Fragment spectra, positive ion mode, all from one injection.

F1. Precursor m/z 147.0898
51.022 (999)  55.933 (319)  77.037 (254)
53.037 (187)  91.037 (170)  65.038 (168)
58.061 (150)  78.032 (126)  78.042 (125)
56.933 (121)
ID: Ion C9H11N2+, likely [M+H]+ of C9H10N2; structure open. A better scan would help confirm this. It comes off at 48 s.
Peak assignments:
- m/z 78.032 C5H4N+ (loss of C4H7N)
- m/z 65.038 C5H5+ (loss of C4H6N2)
- m/z 53.037 C4H5+ (loss of C5H6N2)
- m/z 51.022 C4H3+ (loss of C5H8N2)
Structure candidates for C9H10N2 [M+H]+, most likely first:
- Dimethylbenzimidazole, Cc1cc2nc[nH]c2cc1C, p=0.47
- 1,3-Dimethylpyrrolo[1,2-a]pyrazine, Cc1cn2cccc2c(C)n1, p=0.05
- 3,4-Dimethylpyrrolo[1,2-a]pyrazine, Cc1ncc2cccn2c1C, p=0.04
- other, p=0.44

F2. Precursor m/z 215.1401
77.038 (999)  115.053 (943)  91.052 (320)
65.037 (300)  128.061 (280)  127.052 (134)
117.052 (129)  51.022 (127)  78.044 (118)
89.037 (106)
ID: Tentative composition C15H19O+. Another ion of the same compound would help confirm this. It comes off at 111 s.
Peak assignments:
- m/z 127.052 C10H7+ (loss of C5H12O)
- m/z 115.053 C9H7+
- m/z 89.037 C7H5+
- m/z 77.038 C6H5+
- m/z 65.037 C5H5+
- m/z 51.022 C4H3+

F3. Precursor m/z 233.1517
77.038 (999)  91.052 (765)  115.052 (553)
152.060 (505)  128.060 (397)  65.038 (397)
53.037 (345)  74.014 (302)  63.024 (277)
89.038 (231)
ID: The ion is C15H21O2+. A better scan would help confirm this. Much of the strong signal is not assigned to this ion. It comes off at 114 s.

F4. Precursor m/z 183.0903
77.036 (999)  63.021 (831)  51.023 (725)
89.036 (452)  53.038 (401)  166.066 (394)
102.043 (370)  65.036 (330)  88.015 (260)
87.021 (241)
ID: The ion is C12H11N2+. A better scan would help confirm this. Much of the strong signal is not assigned to this ion. It comes off at 108 s.

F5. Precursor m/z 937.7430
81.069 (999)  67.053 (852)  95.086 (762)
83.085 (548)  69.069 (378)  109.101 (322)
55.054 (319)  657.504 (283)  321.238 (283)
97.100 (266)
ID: Tentative composition C57H102NaO8+. It comes off at 197 s.
Peak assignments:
- m/z 109.101 C8H13+
- m/z 97.100 C7H13+
- m/z 95.086 C7H11+
- m/z 83.085 C6H11+
- m/z 81.069 C6H9+
- m/z 69.069 C5H9+
- m/z 67.053 C5H7+
- m/z 55.054 C4H7+

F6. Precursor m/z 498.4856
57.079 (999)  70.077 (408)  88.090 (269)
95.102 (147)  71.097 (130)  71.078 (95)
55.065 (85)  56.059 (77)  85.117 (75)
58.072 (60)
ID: The ion is C31H64NO3+. A better scan would help confirm this. Much of the strong signal is not assigned to this ion. It comes off at 156 s.

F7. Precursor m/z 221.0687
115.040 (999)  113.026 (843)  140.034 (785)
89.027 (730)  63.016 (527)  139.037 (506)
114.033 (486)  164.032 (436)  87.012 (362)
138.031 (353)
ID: The ion is C14H9N2O+. A better scan would help confirm this. Much of the strong signal is not assigned to this ion. It comes off at 97 s.

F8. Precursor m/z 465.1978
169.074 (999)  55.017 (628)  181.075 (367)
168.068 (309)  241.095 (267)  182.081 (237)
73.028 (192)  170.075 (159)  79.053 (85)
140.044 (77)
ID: By mass alone: 73.028 C3H5O2+, 55.017 C3H3O+. Formula: undetermined. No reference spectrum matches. It comes off at 114 s.

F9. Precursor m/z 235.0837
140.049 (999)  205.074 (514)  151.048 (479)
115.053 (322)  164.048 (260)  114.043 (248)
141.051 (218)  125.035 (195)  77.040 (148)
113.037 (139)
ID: Ion C15H11N2O+, likely [M+H]+ of C15H10N2O; structure open. A better scan would help confirm this. It comes off at 105 s.
Peak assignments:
- m/z 205.074 C14H9N2+ (loss of CH2O)
- m/z 140.049 C10H6N+ (loss of C5H5NO)
- m/z 115.053 C9H7+
- m/z 113.037 C9H5+
Structure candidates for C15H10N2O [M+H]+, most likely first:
- Cc1cc(=O)c2nccc3c4ccccc4n1c23, p=0.14
- other, p=0.86

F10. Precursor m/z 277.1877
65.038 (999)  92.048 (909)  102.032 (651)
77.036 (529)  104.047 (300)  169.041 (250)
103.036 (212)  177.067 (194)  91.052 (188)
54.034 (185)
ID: By mass alone: 54.034 C3H4N+. Formula: undetermined. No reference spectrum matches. It comes off at 112 s.

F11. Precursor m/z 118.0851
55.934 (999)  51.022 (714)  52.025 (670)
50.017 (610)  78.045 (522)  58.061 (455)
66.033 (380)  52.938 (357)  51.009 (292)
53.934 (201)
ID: The ion is C5H12NO2+. A better scan would help confirm this. Much of the strong signal is not assigned to this ion. It comes off at 113 s.

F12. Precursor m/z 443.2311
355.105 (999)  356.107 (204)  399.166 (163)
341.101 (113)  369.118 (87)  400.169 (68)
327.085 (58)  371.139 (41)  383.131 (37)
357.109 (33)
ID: The ion is C28H31N2O3+. Much of the strong signal is not assigned to this ion. It comes off at 136 s.

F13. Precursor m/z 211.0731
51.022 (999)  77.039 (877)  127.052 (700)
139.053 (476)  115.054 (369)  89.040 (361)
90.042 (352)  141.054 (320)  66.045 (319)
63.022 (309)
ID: By mass alone: 77.039 C6H5+. Formula: undetermined. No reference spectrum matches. It comes off at 105 s.

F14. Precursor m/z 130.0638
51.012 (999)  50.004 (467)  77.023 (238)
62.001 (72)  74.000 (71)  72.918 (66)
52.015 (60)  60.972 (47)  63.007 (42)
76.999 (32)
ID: Tentative composition C9H8N+. Much of the strong signal is not assigned to this ion. It comes off at 53 s.

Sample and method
Species: Antarctic bacteria
Mass spectrometer: Agilent QTOF
Preparation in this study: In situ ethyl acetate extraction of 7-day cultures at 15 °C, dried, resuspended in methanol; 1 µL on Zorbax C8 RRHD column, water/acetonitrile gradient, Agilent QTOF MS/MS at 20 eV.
This injection: medium: IMA; treatment: lipopolysaccharide (LPS)
Title: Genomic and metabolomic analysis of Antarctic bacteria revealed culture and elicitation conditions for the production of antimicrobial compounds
Keywords: Metabolome, Antarctic, Bacteria
MassIVE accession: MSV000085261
